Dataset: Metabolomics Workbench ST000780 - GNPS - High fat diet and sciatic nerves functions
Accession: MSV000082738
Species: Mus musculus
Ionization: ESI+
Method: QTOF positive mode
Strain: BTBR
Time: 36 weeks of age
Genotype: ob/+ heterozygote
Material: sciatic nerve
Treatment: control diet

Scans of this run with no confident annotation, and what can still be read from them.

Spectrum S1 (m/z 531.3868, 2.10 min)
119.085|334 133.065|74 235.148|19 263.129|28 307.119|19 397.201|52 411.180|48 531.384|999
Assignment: Likely formula C27H56O8 ([M+Na]+, ion C27H56NaO8+). Likely class: Organooxygen compounds. This ion alone may not settle the call. Confidence 0.86.
Peak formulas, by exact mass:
119.085 C9H11+
133.065 C9H9O+
531.384 precursor

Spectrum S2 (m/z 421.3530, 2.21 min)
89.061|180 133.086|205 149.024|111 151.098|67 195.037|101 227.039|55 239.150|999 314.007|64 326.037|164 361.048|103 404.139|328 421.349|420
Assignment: Tentative composition C23H49O6+. Confidence 0.56.
Chance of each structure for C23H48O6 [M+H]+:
2-[2-[2-[2-(2-tridecoxyethoxy)ethoxy]ethoxy]ethoxy]ethanol, CCCCCCCCCCCCCOCCOCCOCCOCCOCCO: 12%
CCCCCCCCCC(CCC)OCCOCCOCCOCCOCCO: 4%
something else: 84%
Peak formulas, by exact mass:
239.150 C10H23O6+ (loss of C13H26)
421.349 precursor

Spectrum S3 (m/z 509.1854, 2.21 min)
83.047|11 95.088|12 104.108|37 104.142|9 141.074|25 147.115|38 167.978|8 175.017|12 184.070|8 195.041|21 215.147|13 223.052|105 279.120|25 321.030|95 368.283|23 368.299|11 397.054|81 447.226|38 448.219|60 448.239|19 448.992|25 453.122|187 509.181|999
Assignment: Mass differences fit C4H8 to 453.122. Small ions: 104.108 C5H14NO+.

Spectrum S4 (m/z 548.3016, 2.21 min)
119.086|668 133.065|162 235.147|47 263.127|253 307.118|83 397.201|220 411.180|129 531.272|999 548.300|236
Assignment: Likely formula C33H38O6 ([M+NH4]+, ion C33H42NO6+). Confidence 0.90.
Peak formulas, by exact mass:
119.086 C9H11+
133.065 C9H9O+
235.147 C18H19+
263.127 C15H19O4+
307.118 C16H19O6+
397.201 C24H29O5+ (loss of C9H13NO)
411.180 C24H27O6+ (loss of C9H15N)
531.272 C33H39O6+ (loss of NH3)
548.300 precursor

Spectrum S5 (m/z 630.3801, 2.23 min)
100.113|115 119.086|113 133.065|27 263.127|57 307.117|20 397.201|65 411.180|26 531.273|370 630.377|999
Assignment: Small ions: 119.086 C9H11+, 100.113 C6H14N+. Candidate ion formulas, none certain: C39H52NO6+ 0.13.

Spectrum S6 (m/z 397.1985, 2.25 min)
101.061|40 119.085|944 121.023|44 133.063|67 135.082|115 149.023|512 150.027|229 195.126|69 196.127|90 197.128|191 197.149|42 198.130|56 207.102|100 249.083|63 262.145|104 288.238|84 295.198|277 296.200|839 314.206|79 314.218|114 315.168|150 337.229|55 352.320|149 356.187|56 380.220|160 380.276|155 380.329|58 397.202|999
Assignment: Tentative composition C22H30NaO5+. This scan alone may not settle the call.

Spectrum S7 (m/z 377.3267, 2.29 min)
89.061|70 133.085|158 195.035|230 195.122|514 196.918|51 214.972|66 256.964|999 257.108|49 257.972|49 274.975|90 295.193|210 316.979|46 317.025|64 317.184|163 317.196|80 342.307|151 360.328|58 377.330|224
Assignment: Tentative composition C21H45O5+.

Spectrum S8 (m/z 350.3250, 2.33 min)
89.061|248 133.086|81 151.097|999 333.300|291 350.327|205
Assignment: [M+NH4]+ of C19H40O4; a weak lead is 2-[2-(2-tridecoxyethoxy)ethoxy]ethanol, CCCCCCCCCCCCCOCCOCCOCCO or something close to it. Likely class: Organooxygen compounds. Confidence 0.51.
Chance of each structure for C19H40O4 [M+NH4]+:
2-[2-(2-tridecoxyethoxy)ethoxy]ethanol, CCCCCCCCCCCCCOCCOCCOCCO: 51%
something else: 49%
Peak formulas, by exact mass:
151.097 C6H15O4+ (loss of C13H29N)
333.300 C19H41O4+ (loss of NH3)
350.327 precursor

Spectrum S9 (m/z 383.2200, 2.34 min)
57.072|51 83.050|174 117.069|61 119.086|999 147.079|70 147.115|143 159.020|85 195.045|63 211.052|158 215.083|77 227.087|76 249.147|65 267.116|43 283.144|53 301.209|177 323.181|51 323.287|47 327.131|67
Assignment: Small ions: 119.086 C9H11+, 117.069 C9H9+, 83.050 C5H7O+.

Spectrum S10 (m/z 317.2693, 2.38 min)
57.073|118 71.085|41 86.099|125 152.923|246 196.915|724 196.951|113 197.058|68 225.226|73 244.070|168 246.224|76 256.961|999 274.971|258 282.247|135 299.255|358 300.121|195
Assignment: Tentative composition C18H37O4+. The call may need more than this one scan.

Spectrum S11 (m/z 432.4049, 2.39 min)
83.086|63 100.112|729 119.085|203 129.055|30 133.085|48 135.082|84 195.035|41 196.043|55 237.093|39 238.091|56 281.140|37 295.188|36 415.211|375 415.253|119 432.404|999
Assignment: Small ions: 119.085 C9H11+, 100.112 C6H14N+, 83.086 C6H11+.

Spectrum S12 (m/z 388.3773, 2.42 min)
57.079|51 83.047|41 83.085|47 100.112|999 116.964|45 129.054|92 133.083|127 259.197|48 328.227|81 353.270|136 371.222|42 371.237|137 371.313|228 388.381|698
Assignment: Small ions: 100.112 C6H14N+. Candidate ion formulas, none certain: C23H50NO3+ 0.22.

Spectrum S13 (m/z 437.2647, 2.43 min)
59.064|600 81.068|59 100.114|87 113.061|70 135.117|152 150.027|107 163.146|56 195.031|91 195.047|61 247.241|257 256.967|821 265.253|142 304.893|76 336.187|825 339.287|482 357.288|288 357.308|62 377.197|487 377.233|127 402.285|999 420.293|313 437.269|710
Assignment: Mass differences fit H3PO4 to 339.287. Small ions: 135.117 C10H15+.

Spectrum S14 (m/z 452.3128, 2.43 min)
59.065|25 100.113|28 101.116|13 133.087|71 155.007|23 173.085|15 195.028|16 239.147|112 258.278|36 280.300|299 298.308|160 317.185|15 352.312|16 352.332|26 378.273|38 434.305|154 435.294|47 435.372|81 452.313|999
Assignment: Probably LPE O-17:1, C22H46NO6P, as [M+H]+. This scan alone may not settle the call. Confidence 0.87.
Peak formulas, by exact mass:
258.278 C16H36NO+ (loss of C6H11O5P)
280.300 C19H38N+ (loss of C3H9O6P)
434.305 C22H45NO5P+ (loss of H2O)
452.313 precursor

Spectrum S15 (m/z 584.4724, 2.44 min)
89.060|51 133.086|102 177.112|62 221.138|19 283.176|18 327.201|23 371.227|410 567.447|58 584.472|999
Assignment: [M+NH4]+ of C30H62O9; a weak lead is CCCCCCCCCCCCCCOCCOCCOCCOCCOCCOCCOCCOCCO or something close to it. Likely class: Organooxygen compounds. Confidence 0.51.
Chance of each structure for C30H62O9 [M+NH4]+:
CCCCCCCCCCCCCCOCCOCCOCCOCCOCCOCCOCCOCCO: 39%
CCCCCCCCCCCCC(C)OCCOCCOCCOCCOCCOCCOCCOCCO (in silico): 5%
something else: 56%
Peak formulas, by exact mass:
89.060 C4H9O2+
133.086 C6H13O3+
177.112 C8H17O4+
221.138 C10H21O5+
283.176 C12H27O7+
327.201 C14H31O8+
371.227 C16H35O9+
567.447 C30H63O9+ (loss of NH3)
584.472 precursor

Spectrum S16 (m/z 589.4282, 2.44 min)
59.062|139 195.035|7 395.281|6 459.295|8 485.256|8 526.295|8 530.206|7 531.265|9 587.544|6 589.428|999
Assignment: Composition C30H62NaO9+; not identified further. This ion alone may not settle the call.

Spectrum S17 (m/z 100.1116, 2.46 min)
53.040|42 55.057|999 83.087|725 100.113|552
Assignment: Tentative composition C6H14N+. This scan alone may not settle the call.

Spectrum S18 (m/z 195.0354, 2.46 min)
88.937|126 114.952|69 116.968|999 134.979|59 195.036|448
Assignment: Likely inorganic or metal-containing ion. Confidence 0.80.

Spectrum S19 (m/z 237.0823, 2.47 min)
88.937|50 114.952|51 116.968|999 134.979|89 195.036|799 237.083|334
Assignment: Probably not a sample metabolite as such: calcium adduct ion, CaC8H21O3S+. Confidence 0.93.
